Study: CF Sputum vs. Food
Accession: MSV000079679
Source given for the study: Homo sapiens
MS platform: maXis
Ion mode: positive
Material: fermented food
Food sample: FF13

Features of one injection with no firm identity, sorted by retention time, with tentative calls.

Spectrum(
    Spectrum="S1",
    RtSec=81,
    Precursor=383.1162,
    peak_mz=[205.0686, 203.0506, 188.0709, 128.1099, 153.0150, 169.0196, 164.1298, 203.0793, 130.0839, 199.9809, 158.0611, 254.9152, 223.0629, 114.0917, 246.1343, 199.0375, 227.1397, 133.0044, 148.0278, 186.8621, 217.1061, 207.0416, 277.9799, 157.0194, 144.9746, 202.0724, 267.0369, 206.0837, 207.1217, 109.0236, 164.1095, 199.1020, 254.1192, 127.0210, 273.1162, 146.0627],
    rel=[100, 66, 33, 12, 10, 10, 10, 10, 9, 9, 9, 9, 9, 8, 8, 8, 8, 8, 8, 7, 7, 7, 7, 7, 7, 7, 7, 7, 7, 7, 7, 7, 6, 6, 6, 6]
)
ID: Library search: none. No confident formula. Fragments with one fitting formula: 114.0917 C6H12NO+.

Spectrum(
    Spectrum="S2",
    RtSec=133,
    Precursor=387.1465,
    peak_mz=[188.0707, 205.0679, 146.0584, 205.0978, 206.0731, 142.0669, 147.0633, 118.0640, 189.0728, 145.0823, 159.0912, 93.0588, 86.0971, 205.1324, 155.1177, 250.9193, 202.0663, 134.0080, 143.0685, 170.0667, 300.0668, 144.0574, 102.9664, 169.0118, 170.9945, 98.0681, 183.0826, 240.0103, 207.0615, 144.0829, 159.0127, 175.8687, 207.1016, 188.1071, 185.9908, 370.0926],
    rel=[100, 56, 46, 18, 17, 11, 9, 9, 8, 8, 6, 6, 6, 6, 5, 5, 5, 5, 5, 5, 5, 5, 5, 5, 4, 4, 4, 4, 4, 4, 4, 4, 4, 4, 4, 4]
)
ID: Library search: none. No confident formula. Fragments with one fitting formula: 159.0912 C10H11N2+, 86.0971 C5H12N+.

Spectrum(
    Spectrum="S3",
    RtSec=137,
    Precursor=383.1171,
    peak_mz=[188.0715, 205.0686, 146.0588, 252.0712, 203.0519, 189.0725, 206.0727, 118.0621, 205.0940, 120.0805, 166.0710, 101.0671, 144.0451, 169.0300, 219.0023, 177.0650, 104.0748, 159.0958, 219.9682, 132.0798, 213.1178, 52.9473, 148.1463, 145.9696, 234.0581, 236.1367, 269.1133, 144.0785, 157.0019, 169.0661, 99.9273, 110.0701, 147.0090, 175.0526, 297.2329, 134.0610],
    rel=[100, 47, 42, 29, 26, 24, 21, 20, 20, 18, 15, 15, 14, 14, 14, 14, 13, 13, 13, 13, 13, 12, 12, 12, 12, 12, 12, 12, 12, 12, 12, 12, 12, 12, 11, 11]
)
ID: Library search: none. No confident formula. Fragments with one fitting formula: 120.0805 C8H10N+. Often a marker: 120.0805 (phenylalanine immonium); isomers are possible.

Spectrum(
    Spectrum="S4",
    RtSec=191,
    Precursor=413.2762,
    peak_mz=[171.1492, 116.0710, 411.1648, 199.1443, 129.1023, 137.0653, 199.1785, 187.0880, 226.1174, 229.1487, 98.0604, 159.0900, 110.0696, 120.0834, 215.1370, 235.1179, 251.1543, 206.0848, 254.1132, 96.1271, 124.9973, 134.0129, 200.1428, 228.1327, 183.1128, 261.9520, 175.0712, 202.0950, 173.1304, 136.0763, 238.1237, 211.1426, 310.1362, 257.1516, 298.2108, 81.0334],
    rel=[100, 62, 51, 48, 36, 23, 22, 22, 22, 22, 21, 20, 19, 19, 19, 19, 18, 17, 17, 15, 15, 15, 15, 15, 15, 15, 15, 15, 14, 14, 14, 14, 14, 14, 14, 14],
    ann=["C9H19N2O+", "C5H10NO2+", "", "C10H19N2O2+", "C6H13N2O+", "", "", "", "", "", "C5H8NO+", "", "", "", "", "", "C17H19N2+", "C14H10N2+•", "C11H16N3O4+", "", "", "", "C14H18N+", "", "C9H15N2O2+", "", "C6H11N2O4+", "", "", "C8H10NO+", "", "", "", "", "", "C5H5O+"]
)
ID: Best ion formula, uncertain: C20H37N4O5+. Confidence 0.54.

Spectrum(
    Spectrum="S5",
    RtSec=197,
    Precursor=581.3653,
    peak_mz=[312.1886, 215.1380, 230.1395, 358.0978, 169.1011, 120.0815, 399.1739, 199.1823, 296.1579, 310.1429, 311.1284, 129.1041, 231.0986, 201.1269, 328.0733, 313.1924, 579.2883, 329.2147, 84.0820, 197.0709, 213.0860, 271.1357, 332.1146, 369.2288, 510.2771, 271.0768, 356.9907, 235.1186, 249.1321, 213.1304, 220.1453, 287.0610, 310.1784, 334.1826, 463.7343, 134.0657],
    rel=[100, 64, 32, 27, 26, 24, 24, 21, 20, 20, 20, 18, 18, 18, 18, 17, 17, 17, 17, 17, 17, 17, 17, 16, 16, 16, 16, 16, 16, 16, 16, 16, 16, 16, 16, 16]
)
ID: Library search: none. No confident formula. Fragments with one fitting formula: 169.1011 C13H13+, 120.0815 C8H10N+. Often a marker: 120.0815 (phenylalanine immonium); isomers are possible.

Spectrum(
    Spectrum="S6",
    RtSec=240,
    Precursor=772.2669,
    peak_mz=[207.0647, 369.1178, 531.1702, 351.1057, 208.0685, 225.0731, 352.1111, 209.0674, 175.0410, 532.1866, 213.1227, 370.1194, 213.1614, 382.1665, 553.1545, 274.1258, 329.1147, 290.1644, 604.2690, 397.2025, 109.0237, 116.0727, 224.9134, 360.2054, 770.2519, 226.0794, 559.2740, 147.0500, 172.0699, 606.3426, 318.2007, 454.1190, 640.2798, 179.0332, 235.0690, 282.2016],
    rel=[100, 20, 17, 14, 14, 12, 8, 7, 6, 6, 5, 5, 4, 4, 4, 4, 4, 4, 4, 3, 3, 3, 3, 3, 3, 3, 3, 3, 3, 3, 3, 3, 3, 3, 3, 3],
    ann=["C11H11O4+", "C17H21O9+", "C23H31O14+", "", "", "", "C27H14N+", "", "", "C19H34NO16+", "", "", "", "C22H24NO5+", "C25H29O14+", "", "", "", "", "", "", "", "", "", "", "", "", "", "", "", "", "", "", "", "", ""]
)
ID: [M+NH4]+ of C34H42O19; probably 3',6-Disinapoylsucrose, COc1cc(C=CC(=O)OCC2OC(OC3(CO)OC(CO)C(O)C3OC(=O)C=Cc3cc(OC)c(O)c(OC)c3)C(O)C(O)C2O)cc(OC)c1O or a near isomer. Likely class: Cinnamic acids and derivatives. Confidence 0.74.
Candidates for C34H42O19 [M+NH4]+, with the chance of each: 3',6-Disinapoylsucrose, COc1cc(C=CC(=O)OCC2OC(OC3(CO)OC(CO)C(O)C3OC(=O)C=Cc3cc(OC)c(O)c(OC)c3)C(O)C(O)C2O)cc(OC)c1O 0.18; Sibiricose A4, COc1cc(C=CC(=O)OC2C(CO)OC(OC3(CO)OC(CO)C(O)C3OC(=O)C=Cc3cc(OC)c(O)c(OC)c3)C(O)C2O)cc(OC)c1O 0.16; COc1cc(C=CC(=O)OCC2OC(OC3(CO)OC(COC(=O)C=Cc4cc(OC)c(O)c(OC)c4)C(O)C3O)C(O)C(O)C2O)cc(OC)c1O 0.07; 1,2-Disinapoylgentiobiose, COc1cc(C=CC(=O)OC2OC(COC3OC(CO)C(O)C(O)C3O)C(O)C(O)C2OC(=O)C=Cc2cc(OC)c(O)c(OC)c2)cc(OC)c1O 0.06; none of these 0.53

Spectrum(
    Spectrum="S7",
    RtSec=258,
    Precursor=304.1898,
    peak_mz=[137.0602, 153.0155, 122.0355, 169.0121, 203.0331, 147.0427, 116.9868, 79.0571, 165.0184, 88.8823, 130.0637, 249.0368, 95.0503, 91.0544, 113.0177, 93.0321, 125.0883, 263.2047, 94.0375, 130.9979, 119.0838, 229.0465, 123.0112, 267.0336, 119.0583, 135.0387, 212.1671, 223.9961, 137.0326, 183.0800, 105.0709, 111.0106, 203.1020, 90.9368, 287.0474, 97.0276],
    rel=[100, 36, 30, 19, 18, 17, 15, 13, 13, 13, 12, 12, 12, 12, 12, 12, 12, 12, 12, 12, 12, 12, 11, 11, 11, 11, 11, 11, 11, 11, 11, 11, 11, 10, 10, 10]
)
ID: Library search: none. No confident formula. Fragments with one fitting formula: 105.0709 C8H9+, 91.0544 C7H7+.

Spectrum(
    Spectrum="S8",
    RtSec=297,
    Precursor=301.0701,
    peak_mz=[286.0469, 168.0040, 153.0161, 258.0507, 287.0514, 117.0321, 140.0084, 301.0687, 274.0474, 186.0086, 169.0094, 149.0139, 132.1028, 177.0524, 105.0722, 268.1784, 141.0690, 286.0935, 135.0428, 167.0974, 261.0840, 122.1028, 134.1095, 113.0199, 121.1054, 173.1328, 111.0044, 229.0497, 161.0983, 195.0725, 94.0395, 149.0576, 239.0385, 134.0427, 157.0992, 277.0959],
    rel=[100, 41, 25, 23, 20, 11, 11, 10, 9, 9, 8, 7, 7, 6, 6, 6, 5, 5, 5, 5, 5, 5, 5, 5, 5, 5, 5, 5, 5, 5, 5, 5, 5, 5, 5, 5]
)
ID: Ion formula C16H13O6+; adduct and structure open.

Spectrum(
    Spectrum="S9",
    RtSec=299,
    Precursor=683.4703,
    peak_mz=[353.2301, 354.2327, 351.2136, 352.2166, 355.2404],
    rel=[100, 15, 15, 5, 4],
    ann=["C18H34NaO5+", "", "C18H32NaO5+", "", ""]
)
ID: Best ion formula, uncertain: C36H68NaO10+. Confidence 0.52.

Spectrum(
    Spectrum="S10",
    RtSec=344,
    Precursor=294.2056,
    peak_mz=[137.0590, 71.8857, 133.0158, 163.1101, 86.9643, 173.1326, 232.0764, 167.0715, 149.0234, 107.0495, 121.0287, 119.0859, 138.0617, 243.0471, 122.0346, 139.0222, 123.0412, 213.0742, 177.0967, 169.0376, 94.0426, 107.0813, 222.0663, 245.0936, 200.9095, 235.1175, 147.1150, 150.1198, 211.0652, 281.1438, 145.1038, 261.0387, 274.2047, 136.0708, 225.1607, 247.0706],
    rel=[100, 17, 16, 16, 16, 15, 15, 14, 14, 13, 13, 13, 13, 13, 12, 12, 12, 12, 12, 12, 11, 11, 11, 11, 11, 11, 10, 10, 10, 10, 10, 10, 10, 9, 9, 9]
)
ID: Ion formula C17H28NO3+; adduct and structure open. Much of the strong signal is not assigned to this ion.

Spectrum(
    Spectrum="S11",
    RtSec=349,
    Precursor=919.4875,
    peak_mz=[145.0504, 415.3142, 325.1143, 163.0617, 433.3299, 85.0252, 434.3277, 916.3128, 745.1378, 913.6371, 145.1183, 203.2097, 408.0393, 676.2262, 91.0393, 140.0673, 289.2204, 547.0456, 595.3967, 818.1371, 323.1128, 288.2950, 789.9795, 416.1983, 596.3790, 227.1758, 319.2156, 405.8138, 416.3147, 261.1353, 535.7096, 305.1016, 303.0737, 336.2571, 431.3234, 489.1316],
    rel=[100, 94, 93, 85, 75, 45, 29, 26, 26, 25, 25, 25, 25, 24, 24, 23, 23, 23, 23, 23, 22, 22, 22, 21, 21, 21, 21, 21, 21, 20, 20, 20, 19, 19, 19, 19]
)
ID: [M+H]+ of C45H74O19; a weak lead is CC1=C(CCC(C)COC2OC(CO)C(O)C(O)C2O)OC2CC3C4CCC5CC(OC6OC(CO)C(O)C(O)C6OC6OC(CO)C(O)C(O)C6O)C(O)CC5(C)C4CCC3(C)C12 or something close to it.

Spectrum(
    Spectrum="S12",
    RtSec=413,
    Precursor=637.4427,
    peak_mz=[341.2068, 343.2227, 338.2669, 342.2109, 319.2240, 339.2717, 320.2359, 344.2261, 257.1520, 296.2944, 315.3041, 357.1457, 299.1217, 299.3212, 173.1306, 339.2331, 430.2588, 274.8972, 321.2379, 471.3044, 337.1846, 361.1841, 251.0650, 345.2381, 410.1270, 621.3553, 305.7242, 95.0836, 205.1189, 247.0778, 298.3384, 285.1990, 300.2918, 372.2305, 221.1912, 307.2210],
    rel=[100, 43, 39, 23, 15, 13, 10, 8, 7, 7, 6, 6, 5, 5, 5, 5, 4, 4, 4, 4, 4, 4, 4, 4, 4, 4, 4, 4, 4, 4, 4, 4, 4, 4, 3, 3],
    ann=["C17H29N2O5+", "C17H31N2O5+", "", "", "C15H31N2O5+", "", "C20H32O3+•", "", "", "C19H38NO+", "C23H39+", "", "", "", "", "C23H31O2+", "", "", "", "", "", "", "", "", "", "", "", "", "", "", "", "", "", "", "", ""]
)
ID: Best ion formula, uncertain: C35H61N2O8+. Confidence 0.52.

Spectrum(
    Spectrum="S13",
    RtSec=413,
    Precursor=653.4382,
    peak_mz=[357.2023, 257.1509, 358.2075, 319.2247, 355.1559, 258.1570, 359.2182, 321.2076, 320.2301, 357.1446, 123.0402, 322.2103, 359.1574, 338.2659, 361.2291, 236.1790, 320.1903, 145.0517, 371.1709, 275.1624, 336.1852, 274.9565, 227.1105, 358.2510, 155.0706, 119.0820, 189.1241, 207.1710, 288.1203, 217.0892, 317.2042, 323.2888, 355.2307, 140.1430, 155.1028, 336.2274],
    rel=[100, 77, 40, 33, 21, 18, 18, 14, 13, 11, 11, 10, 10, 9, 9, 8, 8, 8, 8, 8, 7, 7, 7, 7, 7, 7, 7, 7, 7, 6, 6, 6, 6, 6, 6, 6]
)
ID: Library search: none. No confident formula. Fragments with one fitting formula: 155.0706 C8H11O3+, 140.1430 C9H18N+, 119.0820 C4H11N2O2+.

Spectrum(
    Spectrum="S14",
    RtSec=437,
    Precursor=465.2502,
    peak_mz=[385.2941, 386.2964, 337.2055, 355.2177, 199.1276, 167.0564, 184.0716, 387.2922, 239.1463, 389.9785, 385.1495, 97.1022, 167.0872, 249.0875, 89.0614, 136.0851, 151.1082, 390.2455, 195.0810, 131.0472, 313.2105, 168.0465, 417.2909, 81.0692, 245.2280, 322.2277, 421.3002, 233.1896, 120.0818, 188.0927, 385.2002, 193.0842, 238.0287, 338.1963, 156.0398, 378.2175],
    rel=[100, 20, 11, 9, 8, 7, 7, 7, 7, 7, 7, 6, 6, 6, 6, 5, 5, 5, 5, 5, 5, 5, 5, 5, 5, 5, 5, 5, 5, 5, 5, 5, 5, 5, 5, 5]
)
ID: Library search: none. No confident formula. Mass differences fit SO3 to 385.2941. Fragments with one fitting formula: 151.1082 C5H15N2O3+, 81.0692 C6H9+.

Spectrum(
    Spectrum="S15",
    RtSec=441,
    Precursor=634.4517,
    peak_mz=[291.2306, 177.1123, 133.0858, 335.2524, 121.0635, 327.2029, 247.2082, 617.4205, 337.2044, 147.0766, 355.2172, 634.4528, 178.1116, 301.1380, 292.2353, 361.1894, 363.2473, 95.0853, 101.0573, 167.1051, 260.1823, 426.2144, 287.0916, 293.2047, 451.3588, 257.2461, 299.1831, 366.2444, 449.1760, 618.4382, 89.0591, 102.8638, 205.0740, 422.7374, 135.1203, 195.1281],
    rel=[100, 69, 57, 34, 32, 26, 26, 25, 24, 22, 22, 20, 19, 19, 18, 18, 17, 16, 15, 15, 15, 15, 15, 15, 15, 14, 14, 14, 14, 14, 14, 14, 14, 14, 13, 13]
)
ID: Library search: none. No confident formula. Fragments with one fitting formula: 147.0766 C5H11N2O3+, 95.0853 C7H11+, 89.0591 C4H9O2+.

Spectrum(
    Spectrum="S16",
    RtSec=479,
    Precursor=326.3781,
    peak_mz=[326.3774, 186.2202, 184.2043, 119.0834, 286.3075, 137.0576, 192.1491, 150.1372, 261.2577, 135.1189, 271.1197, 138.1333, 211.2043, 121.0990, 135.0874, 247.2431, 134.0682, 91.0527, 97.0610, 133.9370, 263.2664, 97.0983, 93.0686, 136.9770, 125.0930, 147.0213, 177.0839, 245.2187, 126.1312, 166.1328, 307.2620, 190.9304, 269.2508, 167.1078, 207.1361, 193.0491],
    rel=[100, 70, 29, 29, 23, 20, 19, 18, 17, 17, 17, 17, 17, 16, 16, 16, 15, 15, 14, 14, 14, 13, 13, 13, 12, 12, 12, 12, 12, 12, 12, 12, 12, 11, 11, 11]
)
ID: Best ion formula, uncertain: C22H48N+. Much of the strong signal is not assigned to this ion.
